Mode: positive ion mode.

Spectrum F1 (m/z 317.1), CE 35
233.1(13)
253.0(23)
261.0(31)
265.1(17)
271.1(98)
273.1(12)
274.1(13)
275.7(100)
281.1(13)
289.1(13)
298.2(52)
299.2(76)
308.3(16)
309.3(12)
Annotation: Tentative composition C14H13N4O5+. The call may need more than this one scan. Retention time: 30.6 min.

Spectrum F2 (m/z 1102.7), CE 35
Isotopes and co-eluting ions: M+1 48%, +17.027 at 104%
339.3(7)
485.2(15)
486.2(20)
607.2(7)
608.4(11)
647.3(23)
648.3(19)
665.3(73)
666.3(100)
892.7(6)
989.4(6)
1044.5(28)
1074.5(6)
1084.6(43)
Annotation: Tentative composition C56H100N3O18+. The call may need more than this one scan. Estimated probability 0.57. Retention time: 28.3 min.

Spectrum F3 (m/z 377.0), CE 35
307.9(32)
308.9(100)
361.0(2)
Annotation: Likely inorganic or metal-containing ion. A better scan would help confirm this. Estimated probability 0.78. Retention time: 25.1 min.

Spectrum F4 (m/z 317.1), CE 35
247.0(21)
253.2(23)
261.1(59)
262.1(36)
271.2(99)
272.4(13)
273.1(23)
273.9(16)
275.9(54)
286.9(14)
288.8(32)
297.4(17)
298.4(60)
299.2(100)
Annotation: Tentative composition C14H13N4O5+. The call may need more than this one scan. Retention time: 33.6 min.

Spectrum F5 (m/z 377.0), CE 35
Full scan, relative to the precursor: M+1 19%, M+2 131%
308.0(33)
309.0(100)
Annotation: Likely inorganic or metal-containing ion. A better scan would help confirm this. Estimated probability 0.78. Retention time: 25.3 min.

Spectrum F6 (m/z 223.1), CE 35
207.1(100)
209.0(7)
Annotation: Likely siloxane background ion. A better scan would help confirm this. Estimated probability 0.93. Retention time: 27.0 min.

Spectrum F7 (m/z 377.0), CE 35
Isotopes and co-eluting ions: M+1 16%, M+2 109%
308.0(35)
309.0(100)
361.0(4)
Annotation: Likely inorganic or metal-containing ion. A better scan would help confirm this. Estimated probability 0.78. Retention time: 22.4 min.

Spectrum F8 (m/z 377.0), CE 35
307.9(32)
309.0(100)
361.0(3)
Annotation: Likely inorganic or metal-containing ion. A better scan would help confirm this. Estimated probability 0.78. Retention time: 25.0 min.

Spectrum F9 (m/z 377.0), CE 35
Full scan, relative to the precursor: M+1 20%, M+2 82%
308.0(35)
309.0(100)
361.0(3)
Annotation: Likely inorganic or metal-containing ion. A better scan would help confirm this. Estimated probability 0.78. Retention time: 25.3 min.

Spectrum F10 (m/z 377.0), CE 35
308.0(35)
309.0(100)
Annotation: Likely inorganic or metal-containing ion. A better scan would help confirm this. Estimated probability 0.78. Retention time: 25.2 min.

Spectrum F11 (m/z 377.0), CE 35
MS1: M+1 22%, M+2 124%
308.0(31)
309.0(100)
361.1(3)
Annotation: Likely inorganic or metal-containing ion. A better scan would help confirm this. Estimated probability 0.78. Retention time: 25.0 min.

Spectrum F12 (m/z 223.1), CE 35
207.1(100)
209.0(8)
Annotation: Likely siloxane background ion. A better scan would help confirm this. Estimated probability 0.93. The spectrum may be mixed. Retention time: 26.3 min.

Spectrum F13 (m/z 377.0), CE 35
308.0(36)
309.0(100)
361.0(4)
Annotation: Likely inorganic or metal-containing ion. A better scan would help confirm this. Estimated probability 0.78. Retention time: 22.5 min.

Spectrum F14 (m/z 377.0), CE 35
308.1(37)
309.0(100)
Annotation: Likely inorganic or metal-containing ion. A better scan would help confirm this. Estimated probability 0.78. Retention time: 25.1 min.

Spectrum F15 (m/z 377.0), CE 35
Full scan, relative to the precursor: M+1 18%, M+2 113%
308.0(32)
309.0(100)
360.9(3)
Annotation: Likely inorganic or metal-containing ion. A better scan would help confirm this. Estimated probability 0.78. Retention time: 25.0 min.

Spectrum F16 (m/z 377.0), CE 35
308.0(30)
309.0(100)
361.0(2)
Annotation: Likely inorganic or metal-containing ion. A better scan would help confirm this. Estimated probability 0.78. Retention time: 25.3 min.

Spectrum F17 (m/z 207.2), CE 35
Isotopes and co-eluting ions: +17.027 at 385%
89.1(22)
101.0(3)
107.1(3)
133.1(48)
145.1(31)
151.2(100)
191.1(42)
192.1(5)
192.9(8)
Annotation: Tentative composition C10H23O4+. The call may need more than this one scan. Retention time: 26.8 min.

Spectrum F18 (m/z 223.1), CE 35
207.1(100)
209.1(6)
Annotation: Likely siloxane background ion. A better scan would help confirm this. Estimated probability 0.93. Retention time: 26.9 min.

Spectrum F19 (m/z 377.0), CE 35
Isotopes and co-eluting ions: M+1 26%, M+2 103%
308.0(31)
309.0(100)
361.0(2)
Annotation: Likely inorganic or metal-containing ion. A better scan would help confirm this. Estimated probability 0.78. Retention time: 25.2 min.

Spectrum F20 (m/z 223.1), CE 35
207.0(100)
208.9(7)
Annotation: Likely siloxane background ion. A better scan would help confirm this. Estimated probability 0.93. Retention time: 26.2 min.

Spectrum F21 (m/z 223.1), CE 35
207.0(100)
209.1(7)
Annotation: Likely siloxane background ion. A better scan would help confirm this. Estimated probability 0.93. The spectrum may be mixed. Retention time: 27.5 min.

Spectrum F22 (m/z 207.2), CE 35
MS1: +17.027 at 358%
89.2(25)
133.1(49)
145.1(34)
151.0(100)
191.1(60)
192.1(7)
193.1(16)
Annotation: Tentative composition C10H23O4+. The call may need more than this one scan. Retention time: 26.8 min.

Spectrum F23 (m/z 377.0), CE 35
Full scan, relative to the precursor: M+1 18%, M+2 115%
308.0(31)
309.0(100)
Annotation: Likely inorganic or metal-containing ion. A better scan would help confirm this. Estimated probability 0.78. Retention time: 25.2 min.

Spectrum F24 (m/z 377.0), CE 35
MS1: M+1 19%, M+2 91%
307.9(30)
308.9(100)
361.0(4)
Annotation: Likely inorganic or metal-containing ion. A better scan would help confirm this. Estimated probability 0.78. Retention time: 22.4 min.

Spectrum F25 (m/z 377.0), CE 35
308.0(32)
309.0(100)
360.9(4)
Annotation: Likely inorganic or metal-containing ion. A better scan would help confirm this. Estimated probability 0.78. Retention time: 22.5 min.

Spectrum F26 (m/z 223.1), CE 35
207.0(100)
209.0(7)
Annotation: Likely siloxane background ion. A better scan would help confirm this. Estimated probability 0.93. Retention time: 26.9 min.

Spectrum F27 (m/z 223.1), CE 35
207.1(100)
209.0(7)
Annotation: Likely siloxane background ion. A better scan would help confirm this. Estimated probability 0.93. Retention time: 28.0 min.

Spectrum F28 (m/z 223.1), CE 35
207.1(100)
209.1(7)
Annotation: Likely siloxane background ion. A better scan would help confirm this. Estimated probability 0.93. Retention time: 26.4 min.

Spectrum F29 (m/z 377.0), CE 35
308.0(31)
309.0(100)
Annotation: Likely inorganic or metal-containing ion. A better scan would help confirm this. Estimated probability 0.78. Retention time: 25.1 min.

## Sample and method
Mass spectrometer: LTQ-FT (Thermo Fisher Scientific)
Run details: blank or medium control
Title: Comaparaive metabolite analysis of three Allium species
